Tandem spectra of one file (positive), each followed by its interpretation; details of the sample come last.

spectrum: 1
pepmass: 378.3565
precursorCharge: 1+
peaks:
  57.070: 494  # C4H9+
  59.049: 151  # C3H7O+
  69.070: 107  # C5H9+
  70.065: 49
  71.085: 539  # C5H11+
  73.028: 509  # C3H5O2+
  74.096: 786
  81.070: 81  # C6H9+
  85.101: 412  # C6H13+
  87.044: 222  # C4H7O2+
  88.075: 94
  89.059: 827
  95.085: 78  # C7H11+
  101.059: 1000  # C5H9O2+
  107.085: 50  # C8H11+
  109.101: 63  # C8H13+
  119.085: 49  # C9H11+
  123.117: 58  # C9H15+
  133.085: 397
  133.101: 54
  145.101: 59
  151.096: 465  # C6H15O4+
  195.122: 116
  227.200: 946
  228.203: 253
  333.173: 51
  350.176: 82
  360.161: 156
Interpretation: Best ion formula, uncertain: C21H48NO4+. Eluted at 21.5 min.

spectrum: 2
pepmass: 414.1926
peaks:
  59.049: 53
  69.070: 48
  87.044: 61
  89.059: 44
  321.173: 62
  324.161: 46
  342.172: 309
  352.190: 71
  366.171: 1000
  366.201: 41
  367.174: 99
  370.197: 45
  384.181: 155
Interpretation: Mass differences fit CH2O to 384.181. Small ions: 87.044 C4H7O2+, 59.049 C3H7O+. Eluted at 21.5 min.

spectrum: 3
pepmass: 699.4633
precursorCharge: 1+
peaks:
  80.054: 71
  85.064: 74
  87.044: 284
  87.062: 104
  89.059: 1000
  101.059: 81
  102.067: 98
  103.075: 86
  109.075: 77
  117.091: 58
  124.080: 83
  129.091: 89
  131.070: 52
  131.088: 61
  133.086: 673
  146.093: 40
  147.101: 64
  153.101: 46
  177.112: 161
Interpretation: Small ions: 147.101 C7H15O3+, 131.070 C6H11O3+, 129.091 C7H13O2+, 117.091 C6H13O2+, 103.075 C5H11O2+, 101.059 C5H9O2+, 89.059 C4H9O2+, 87.044 C4H7O2+, 85.064 C5H9O+. Often a marker: 89.059 (polyethylene glycol unit); isomers are possible. Candidate ion formulas, none certain: C38H67O11+ (74% of fragment height). Eluted at 21.5 min.

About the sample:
Organism or sample type: Archangium primigenium
Instrument: Orbitrap Fusion
Method: Orbitrap Fusion
Title: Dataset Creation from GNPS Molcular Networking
Tags: Archangium
